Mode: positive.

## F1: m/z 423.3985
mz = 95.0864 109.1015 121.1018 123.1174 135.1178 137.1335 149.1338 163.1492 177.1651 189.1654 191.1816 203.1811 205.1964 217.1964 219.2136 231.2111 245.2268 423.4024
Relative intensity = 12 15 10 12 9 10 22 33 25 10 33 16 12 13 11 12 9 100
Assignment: Fragments with one fitting formula: 163.1492 C12H19+, 137.1335 C10H17+, 135.1178 C10H15+, 123.1174 C9H15+, 121.1018 C9H13+, 109.1015 C8H13+, 95.0864 C7H11+. No confident formula. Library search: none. Retention 1105 s.

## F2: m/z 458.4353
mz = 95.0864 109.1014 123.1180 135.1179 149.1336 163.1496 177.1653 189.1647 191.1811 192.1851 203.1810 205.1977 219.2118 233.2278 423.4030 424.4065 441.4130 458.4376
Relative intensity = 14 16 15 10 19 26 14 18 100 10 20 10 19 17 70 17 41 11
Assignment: Composition C31H56NO+; not identified further. Retention 1105 s.

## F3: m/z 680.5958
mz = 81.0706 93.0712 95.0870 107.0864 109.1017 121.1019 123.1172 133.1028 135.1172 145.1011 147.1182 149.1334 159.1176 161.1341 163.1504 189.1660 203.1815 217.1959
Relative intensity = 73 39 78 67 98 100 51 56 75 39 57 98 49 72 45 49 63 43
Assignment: Tentative composition C45H78NO3+. (p = 0.74). Retention 1122 s.
Fragment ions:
  m/z 217.1959 C16H25+
  m/z 159.1176 C12H15+
  m/z 149.1334 C11H17+
  m/z 145.1011 C11H13+
  m/z 135.1172 C10H15+
  m/z 123.1172 C9H15+
  m/z 121.1019 C9H13+
  m/z 109.1017 C8H13+
  m/z 107.0864 C8H11+
  m/z 81.0706 C6H9+

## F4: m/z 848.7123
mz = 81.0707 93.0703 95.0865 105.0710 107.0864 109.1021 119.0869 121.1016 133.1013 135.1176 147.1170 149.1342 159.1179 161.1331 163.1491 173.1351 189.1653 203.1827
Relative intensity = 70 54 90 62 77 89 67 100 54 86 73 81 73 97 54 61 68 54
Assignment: Fragments with one fitting formula: 163.1491 C12H19+, 161.1331 C12H17+, 159.1179 C12H15+, 147.1170 C11H15+, 135.1176 C10H15+, 133.1013 C10H13+, 121.1016 C9H13+, 109.1021 C8H13+, 107.0864 C8H11+, 105.0710 C8H9+, 95.0865 C7H11+, 93.0703 C7H9+, 81.0707 C6H9+. No confident formula. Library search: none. Retention 1121 s.

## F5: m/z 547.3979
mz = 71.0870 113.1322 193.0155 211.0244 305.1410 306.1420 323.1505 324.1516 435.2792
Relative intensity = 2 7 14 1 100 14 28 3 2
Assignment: Composition C33H55O6+; not identified further. This scan alone may not settle the call. Retention 1106 s.

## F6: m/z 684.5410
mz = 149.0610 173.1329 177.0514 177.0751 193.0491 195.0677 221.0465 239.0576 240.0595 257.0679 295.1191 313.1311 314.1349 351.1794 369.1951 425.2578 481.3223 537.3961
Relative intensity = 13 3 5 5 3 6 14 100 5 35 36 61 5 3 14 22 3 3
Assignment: Tentative composition C39H74NO8+. Retention 1120 s.

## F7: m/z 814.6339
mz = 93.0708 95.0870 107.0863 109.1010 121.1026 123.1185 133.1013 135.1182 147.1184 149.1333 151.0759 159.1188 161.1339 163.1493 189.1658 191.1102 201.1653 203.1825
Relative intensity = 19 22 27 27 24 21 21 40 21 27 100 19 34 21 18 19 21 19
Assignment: Fragments with one fitting formula: 163.1493 C12H19+, 149.1333 C11H17+, 133.1013 C10H13+, 109.1010 C8H13+, 107.0863 C8H11+, 93.0708 C7H9+. No confident formula. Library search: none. Retention 1114 s.

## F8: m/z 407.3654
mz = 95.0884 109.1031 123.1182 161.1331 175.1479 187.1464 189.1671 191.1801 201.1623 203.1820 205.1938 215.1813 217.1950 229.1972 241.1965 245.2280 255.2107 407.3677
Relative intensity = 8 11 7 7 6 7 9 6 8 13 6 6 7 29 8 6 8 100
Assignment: Composition C30H47+; not identified further. This scan alone may not settle the call. Retention 1095 s.

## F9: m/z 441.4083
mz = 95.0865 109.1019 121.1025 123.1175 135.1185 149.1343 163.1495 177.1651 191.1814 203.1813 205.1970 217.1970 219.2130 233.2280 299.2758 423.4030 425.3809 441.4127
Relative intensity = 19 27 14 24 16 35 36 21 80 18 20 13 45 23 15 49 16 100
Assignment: Composition C31H53O+; not identified further. This scan alone may not settle the call. Retention 1104 s.

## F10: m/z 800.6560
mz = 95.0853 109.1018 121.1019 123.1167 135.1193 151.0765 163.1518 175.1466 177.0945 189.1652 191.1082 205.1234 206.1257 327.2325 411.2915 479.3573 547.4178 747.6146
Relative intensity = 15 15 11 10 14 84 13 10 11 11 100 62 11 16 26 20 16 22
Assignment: Tentative composition C53H86NO4+. (p = 0.81). Retention 1110 s.
Fragment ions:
  m/z 747.6146 C49H81NO4+•
  m/z 547.4178 C37H55O3+
  m/z 411.2915 C27H39O3+
  m/z 327.2325 C22H31O2+
  m/z 205.1234 C13H17O2+
  m/z 189.1652 C14H21+
  m/z 151.0765 C9H11O2+
  m/z 123.1167 C9H15+
  m/z 121.1019 C9H13+
  m/z 109.1018 C8H13+
  m/z 95.0853 C7H11+

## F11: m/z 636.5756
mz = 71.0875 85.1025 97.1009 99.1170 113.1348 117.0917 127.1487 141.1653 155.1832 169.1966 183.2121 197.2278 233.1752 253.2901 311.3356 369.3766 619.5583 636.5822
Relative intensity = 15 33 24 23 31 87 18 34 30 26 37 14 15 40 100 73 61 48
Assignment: Fragments with one fitting formula: 127.1487 C9H19+, 117.0917 C6H13O2+, 99.1170 C7H15+, 97.1009 C7H13+. No confident formula. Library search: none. Retention 1118 s.

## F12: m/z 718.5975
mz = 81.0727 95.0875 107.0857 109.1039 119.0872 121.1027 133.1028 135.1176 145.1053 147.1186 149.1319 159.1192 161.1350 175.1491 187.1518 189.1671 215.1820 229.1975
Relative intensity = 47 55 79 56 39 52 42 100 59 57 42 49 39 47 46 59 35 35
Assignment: Fragments with one fitting formula: 135.1176 C10H15+, 107.0857 C8H11+. No confident formula. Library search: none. Retention 1125 s.

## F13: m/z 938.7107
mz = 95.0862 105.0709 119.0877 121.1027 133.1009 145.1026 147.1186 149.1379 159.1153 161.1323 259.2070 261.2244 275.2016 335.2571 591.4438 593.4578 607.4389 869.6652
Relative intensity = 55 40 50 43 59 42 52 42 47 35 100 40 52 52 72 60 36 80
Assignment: Tentative composition C57H96NO9+. (p = 0.53). Retention 1094 s.
Fragment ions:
  m/z 607.4389 C39H59O5+
  m/z 335.2571 C21H35O3+
  m/z 275.2016 C18H27O2+
  m/z 259.2070 C18H27O+
  m/z 161.1323 C12H17+
  m/z 133.1009 C10H13+
  m/z 105.0709 C8H9+
  m/z 95.0862 C7H11+

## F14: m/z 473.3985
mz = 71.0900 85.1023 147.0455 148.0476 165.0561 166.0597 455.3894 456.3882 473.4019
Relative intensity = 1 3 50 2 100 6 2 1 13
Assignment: Tentative composition C31H53O3+. This scan alone may not settle the call. Retention 1116 s.

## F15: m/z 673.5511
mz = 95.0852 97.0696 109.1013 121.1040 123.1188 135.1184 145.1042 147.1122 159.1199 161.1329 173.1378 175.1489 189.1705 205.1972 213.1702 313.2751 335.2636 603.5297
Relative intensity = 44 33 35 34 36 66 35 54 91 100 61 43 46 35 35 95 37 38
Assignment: Tentative composition C41H73N2O5+. This ion alone may not settle the call. Retention 1095 s.

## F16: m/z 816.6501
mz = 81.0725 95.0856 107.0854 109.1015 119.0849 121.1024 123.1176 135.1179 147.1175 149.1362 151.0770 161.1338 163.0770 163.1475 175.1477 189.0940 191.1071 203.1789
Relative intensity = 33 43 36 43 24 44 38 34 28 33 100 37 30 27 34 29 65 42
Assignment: Fragments with one fitting formula: 147.1175 C11H15+, 135.1179 C10H15+, 123.1176 C9H15+, 121.1024 C9H13+, 109.1015 C8H13+, 107.0854 C8H11+, 95.0856 C7H11+. No confident formula. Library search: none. Retention 1111 s.

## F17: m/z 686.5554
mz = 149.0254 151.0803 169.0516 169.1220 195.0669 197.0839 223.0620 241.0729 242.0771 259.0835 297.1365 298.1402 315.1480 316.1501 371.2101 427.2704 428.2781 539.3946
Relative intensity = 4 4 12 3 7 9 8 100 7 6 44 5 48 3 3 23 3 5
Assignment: Tentative composition C39H76NO8+. Retention 1124 s.

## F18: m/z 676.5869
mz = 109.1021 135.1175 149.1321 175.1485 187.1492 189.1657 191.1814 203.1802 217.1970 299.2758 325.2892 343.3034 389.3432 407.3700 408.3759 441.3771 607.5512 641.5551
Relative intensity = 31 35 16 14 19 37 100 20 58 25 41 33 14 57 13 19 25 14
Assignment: Composition C42H78NO5+; not identified further. Retention 1112 s.

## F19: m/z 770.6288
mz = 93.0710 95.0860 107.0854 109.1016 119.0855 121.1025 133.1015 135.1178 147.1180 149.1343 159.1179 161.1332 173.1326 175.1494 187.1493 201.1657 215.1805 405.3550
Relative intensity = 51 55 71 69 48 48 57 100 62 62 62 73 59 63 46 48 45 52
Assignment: Tentative composition C48H84NO6+. (p = 0.65). Retention 1098 s.
Fragment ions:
  m/z 405.3550 C23H49O5+
  m/z 215.1805 C16H23+
  m/z 187.1493 C14H19+
  m/z 175.1494 C13H19+
  m/z 173.1326 C13H17+
  m/z 161.1332 C12H17+
  m/z 159.1179 C12H15+
  m/z 147.1180 C11H15+
  m/z 135.1178 C10H15+
  m/z 133.1015 C10H13+
  m/z 119.0855 C9H11+
  m/z 109.1016 C8H13+
  m/z 107.0854 C8H11+
  m/z 95.0860 C7H11+
  m/z 93.0710 C7H9+

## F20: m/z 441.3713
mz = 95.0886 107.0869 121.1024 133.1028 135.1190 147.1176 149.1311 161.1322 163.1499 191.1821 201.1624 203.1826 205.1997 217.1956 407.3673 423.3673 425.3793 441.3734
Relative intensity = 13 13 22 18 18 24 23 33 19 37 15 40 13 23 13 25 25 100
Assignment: Composition C30H49O2+; not identified further. This scan alone may not settle the call. Retention 1119 s.

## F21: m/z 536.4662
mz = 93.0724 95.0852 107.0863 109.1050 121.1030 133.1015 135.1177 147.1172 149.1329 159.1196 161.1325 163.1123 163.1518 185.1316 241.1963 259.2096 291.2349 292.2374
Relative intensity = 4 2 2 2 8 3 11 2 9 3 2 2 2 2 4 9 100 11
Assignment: Tentative composition C33H62NO4+. This scan alone may not settle the call. Much of the strong signal is not assigned to this ion. Retention 1118 s.

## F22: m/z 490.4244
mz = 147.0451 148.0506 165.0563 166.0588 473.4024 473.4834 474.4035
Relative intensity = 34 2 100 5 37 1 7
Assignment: Composition C31H56NO3+; not identified further. Retention 1115 s.

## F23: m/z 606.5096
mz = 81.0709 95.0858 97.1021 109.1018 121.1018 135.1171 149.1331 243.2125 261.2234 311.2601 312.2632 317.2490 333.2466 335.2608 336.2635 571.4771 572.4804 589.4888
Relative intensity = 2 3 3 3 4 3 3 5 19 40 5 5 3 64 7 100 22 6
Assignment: Composition C37H68NO5+; not identified further. Retention 1099 s.

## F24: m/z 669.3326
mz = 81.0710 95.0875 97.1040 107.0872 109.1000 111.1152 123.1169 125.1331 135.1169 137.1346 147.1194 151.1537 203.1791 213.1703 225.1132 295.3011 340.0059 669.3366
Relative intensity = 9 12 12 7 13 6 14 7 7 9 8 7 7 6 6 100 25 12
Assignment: Fragments with one fitting formula: 135.1169 C10H15+, 125.1331 C9H17+, 123.1169 C9H15+, 81.0710 C6H9+. No confident formula. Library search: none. Retention 1113 s.

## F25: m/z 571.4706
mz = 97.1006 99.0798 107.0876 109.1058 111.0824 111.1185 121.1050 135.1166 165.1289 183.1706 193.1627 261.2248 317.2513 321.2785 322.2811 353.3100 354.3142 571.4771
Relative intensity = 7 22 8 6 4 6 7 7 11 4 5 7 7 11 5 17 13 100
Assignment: Tentative composition C37H63O4+. Retention 1101 s.

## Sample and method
Organism: Euphorbia cyparissias
Mass spectrometer: Maxis II q-TOF
Study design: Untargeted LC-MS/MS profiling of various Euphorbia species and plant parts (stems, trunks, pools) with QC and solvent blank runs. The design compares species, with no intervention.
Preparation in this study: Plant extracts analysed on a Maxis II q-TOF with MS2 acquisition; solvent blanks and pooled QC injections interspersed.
Title: Various plant parts
